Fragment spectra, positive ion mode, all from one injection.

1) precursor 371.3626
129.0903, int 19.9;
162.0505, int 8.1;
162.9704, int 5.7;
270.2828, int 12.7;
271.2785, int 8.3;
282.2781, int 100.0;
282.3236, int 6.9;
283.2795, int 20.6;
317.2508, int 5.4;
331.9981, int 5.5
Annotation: Ion formula probably C22H47N2O2+. Elutes at 6.2 min.
Assigned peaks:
- 129.0903 C7H13O2+
- 282.2781 C18H36NO+ loss of C4H11NO

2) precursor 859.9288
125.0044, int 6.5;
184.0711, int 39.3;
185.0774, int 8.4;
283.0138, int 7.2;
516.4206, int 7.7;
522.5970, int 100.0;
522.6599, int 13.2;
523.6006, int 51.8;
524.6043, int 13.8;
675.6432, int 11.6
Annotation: Formula: undetermined. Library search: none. Elutes at 9.2 min.

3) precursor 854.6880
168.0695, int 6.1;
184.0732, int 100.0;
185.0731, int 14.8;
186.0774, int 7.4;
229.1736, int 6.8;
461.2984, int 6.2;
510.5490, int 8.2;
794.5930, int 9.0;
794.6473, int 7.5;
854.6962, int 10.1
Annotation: Ion formula probably C49H94N2O7P+. Elutes at 8.7 min.

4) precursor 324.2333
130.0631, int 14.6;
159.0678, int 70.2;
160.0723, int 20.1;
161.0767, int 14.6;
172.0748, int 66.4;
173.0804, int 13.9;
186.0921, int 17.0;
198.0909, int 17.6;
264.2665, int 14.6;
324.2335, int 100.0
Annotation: Ion formula probably C22H30NO+. This scan alone may not settle the call. Elutes at 6.4 min.

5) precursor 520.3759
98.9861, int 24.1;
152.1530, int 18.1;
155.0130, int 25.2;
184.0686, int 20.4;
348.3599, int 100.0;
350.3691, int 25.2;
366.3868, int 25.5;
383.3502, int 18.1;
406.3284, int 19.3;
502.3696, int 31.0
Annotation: Ion formula probably C27H55NO6P+. This scan alone may not settle the call. Elutes at 7.8 min.

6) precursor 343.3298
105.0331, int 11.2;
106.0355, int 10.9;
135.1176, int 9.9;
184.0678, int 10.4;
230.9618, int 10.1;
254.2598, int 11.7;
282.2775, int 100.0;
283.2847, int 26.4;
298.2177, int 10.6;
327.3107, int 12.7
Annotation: By mass alone: 135.1176 C10H15+. Tentative formulas, best first: C20H43N2O2+ (score 0.36, explains 53%). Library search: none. Elutes at 6.1 min.

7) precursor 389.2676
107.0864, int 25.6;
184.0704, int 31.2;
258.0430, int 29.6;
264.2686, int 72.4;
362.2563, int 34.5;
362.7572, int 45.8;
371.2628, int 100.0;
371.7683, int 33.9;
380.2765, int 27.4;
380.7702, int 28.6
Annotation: Precursor loses HCN to 362.2563. By mass alone: 107.0864 C8H11+. Formula: undetermined. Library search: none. Elutes at 13.3 min.

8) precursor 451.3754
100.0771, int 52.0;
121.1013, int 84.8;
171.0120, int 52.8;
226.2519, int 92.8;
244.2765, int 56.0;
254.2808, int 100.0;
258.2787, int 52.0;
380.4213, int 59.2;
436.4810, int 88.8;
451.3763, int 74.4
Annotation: By mass alone: 121.1013 C9H13+. Formula: undetermined. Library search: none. Elutes at 9.0 min.

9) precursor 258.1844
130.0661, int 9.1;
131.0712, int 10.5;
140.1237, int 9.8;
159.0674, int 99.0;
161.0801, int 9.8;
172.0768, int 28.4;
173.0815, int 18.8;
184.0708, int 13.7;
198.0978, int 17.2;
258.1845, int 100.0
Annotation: Ion C17H24NO+, likely [M+H]+ of C17H23NO; structure open. This scan alone may not settle the call. Elutes at 5.2 min.
Ranked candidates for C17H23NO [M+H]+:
- 2-n-octyl-4-hydroxyquinoline, CCCCCCCCc1cc(=O)c2ccccc2[nH]1 (0.30)
- 2-(5-methylheptyl)-1H-quinolin-4-one, CCC(C)CCCCc1cc(=O)c2ccccc2[nH]1 (0.10)
- 2-(6-methylheptyl)-1H-quinolin-4-one, CC(C)CCCCCc1cc(=O)c2ccccc2[nH]1 (0.04)
- 2-(4-methylheptyl)-1H-quinolin-4-one, CCCC(C)CCCc1cc(=O)c2ccccc2[nH]1 (0.04)
- other (0.52)
Assigned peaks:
- 159.0674 C10H9NO+•
- 258.1845 precursor

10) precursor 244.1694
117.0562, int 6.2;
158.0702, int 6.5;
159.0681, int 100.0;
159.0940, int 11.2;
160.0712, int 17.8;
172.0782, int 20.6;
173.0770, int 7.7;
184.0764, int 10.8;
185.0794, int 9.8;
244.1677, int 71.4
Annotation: Ion C16H22NO+, likely [M+H]+ of C16H21NO; structure open. Elutes at 4.2 min.
Assigned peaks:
- 159.0681 C10H9NO+•
- 244.1677 precursor

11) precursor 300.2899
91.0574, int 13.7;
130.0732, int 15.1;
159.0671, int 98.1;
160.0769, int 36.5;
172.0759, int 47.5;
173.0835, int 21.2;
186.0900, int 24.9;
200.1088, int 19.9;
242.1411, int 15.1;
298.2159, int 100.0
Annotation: Ion formula probably C18H38NO2+. Much of the strong signal is not assigned to this ion. Elutes at 5.8 min.

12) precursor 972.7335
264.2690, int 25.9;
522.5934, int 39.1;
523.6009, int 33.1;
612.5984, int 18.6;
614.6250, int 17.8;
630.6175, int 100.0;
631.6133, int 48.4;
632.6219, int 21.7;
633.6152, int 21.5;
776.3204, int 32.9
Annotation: Likely the lipid Hex2Cer 42:2;O2 (C54H101NO13, [M+H]+). Elutes at 9.4 min.

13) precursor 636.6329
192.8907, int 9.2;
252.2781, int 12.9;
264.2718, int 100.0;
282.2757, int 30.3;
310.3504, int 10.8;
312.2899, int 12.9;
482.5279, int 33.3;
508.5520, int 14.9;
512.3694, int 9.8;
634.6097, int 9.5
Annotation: Ion formula probably C41H82NO3+. This scan alone may not settle the call. Much of the strong signal is not assigned to this ion. Elutes at 12.2 min.

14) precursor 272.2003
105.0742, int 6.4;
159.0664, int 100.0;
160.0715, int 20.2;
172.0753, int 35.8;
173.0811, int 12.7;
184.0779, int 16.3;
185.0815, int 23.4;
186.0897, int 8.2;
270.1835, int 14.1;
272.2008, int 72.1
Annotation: Ion formula C18H26NO+; adduct and structure open. This scan alone may not settle the call. Elutes at 4.9 min.

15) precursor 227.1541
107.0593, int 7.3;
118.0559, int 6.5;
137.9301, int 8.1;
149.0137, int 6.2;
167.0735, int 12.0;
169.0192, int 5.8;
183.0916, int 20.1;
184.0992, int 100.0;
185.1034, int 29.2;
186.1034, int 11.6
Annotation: [M+H]+ of C15H18N2; best candidate, uncertain: N-Isopropyl-N-phenyl-p-phenylenediamine, CC(C)Nc1ccc(Nc2ccccc2)cc1. Likely class: Organonitrogen compounds. Elutes at 3.9 min.
Ranked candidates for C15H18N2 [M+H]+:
- N-Isopropyl-N-phenyl-p-phenylenediamine, CC(C)Nc1ccc(Nc2ccccc2)cc1 (0.62)
- 4-N-phenyl-4-N-propan-2-ylbenzene-1,4-diamine, CC(C)N(c1ccccc1)c1ccc(N)cc1 (0.05)
- other (0.33)
Assigned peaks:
- 107.0593 C6H7N2+ loss of C9H12
- 167.0735 C12H9N+•
- 183.0916 C12H11N2+ loss of C3H8
- 184.0992 C12H12N2+•

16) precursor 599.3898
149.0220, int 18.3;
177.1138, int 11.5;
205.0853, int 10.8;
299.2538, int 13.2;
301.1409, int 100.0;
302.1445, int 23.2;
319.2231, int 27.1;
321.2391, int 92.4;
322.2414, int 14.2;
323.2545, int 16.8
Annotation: Formula: undetermined. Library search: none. Elutes at 6.7 min.

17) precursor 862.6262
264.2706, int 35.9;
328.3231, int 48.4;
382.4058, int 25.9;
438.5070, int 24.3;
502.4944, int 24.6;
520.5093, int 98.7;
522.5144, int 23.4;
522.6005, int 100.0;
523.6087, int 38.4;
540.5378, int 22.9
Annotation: Ion formula probably C46H88NO13+. This scan alone may not settle the call. Elutes at 9.9 min.

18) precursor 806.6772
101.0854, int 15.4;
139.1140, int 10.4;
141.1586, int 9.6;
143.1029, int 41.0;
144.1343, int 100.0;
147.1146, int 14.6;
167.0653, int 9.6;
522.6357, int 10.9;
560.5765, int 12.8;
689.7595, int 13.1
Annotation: Formula: undetermined. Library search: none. Elutes at 11.1 min.

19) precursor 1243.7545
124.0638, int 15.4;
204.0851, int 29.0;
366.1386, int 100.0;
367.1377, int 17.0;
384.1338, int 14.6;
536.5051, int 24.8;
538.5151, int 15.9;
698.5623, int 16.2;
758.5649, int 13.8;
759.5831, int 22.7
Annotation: Ion formula probably C60H111N2O24+. Elutes at 8.6 min.
Ranked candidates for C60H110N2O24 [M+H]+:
- GA1 t18:0/16:1, CCCCCCCCCC=CCCCCC(=O)NC(COC1OC(CO)C(OC2OC(CO)C(OC3OC(CO)C(O)C(OC4OC(CO)C(O)C(O)C4O)C3NC(C)=O)C(O)C2O)C(O)C1O)C(O)C(O)CCCCCCCCCCCCCC (0.24)
- Gb4Cer t18:0/16:1, CCCCCCCCCC=CCCCCC(=O)NC(COC1OC(CO)C(OC2OC(CO)C(OC3OC(CO)C(O)C(OC4OC(CO)C(O)C(O)C4NC(C)=O)C3O)C(O)C2O)C(O)C1O)C(O)C(O)CCCCCCCCCCCCCC (0.13)
- iGb4Cer t18:0/16:1, CCCCCCCCCC=CCCCCC(=O)NC(COC1OC(CO)C(OC2OC(CO)C(O)C(OC3OC(CO)C(O)C(OC4OC(CO)C(O)C(O)C4NC(C)=O)C3O)C2O)C(O)C1O)C(O)C(O)CCCCCCCCCCCCCC (0.04)
- other (0.59)
Assigned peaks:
- 124.0638 C6H8N2O+•
- 204.0851 C8H14NO5+
- 366.1386 C14H24NO10+
- 367.1377 C18H23O8+
- 384.1338 C25H20O4+•

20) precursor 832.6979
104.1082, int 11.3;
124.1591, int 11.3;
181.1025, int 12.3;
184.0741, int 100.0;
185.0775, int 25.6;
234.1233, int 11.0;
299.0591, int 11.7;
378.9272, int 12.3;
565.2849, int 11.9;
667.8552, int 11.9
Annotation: Ion formula probably C47H96N2O7P+. Elutes at 13.4 min.

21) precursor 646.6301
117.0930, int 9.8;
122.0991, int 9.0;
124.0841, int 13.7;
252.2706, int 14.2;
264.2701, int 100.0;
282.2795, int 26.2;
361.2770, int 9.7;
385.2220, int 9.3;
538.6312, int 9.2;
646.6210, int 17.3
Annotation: Formula: undetermined. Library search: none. Elutes at 11.5 min.

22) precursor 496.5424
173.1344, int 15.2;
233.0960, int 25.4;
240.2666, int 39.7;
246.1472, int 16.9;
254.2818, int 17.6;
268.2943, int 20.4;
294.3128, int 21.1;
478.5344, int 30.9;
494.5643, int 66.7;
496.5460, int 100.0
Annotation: Ion formula probably C33H70NO+. This scan alone may not settle the call. Much of the strong signal is not assigned to this ion. Elutes at 9.7 min.

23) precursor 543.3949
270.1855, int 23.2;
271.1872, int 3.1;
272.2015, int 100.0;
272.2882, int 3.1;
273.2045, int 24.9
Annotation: Ion formula probably C36H51N2O2+. This spectrum alone may not be enough to confirm it. Elutes at 5.9 min.
Assigned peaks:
- 270.1855 C18H24NO+
- 272.2015 C18H26NO+

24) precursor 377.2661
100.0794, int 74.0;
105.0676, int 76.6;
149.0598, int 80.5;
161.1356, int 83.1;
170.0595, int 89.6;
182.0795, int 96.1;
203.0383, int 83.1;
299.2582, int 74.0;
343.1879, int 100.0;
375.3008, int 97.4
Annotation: Ion formula probably C23H37O4+. This scan alone may not settle the call. Much of the strong signal is not assigned to this ion. Elutes at 7.3 min.

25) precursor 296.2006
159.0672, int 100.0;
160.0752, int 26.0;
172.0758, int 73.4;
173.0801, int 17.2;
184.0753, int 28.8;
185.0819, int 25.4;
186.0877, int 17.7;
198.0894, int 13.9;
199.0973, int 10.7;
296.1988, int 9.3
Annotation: Ion formula C20H26NO+; adduct and structure open. Likely class: Quinolines and derivatives. This scan alone may not settle the call. Elutes at 6.0 min.
Assigned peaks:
- 159.0672 C10H9NO+•
- 160.0752 C10H10NO+ loss of C10H16
- 172.0758 C11H10NO+ loss of C9H16
- 184.0753 C12H10NO+ loss of C8H16
- 296.1988 precursor

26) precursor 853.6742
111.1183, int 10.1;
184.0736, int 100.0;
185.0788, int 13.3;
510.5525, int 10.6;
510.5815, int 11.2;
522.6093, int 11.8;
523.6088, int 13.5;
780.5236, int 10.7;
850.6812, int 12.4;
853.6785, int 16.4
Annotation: Ion formula probably C49H94N2O7P+. This scan alone may not settle the call. Elutes at 9.3 min.
Assigned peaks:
- 184.0736 C5H15NO4P+
- 853.6785 precursor

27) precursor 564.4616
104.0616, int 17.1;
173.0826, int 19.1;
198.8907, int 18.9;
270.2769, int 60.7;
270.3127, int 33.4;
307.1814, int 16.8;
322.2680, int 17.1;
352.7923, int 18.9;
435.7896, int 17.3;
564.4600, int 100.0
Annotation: Formula: undetermined. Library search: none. Elutes at 7.2 min.

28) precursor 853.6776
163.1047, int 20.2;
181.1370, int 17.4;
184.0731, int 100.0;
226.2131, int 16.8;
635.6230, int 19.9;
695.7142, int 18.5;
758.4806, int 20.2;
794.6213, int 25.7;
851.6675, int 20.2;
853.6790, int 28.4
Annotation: Ion formula probably C47H95N2NaO7P+. Another ion of the same compound would help confirm this. Elutes at 7.3 min.
Assigned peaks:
- 695.7142 C46H92N2Na+ loss of CH3O7P
- 853.6790 precursor

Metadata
Species named by the depositors: Pseudomonas aeruginosa group
MS platform: maXis
Sample metadata: health: cystic fibrosis; material: sputum culture in artificial CF medium; setting: pH 7.5
Title: WinCF pH Experiments
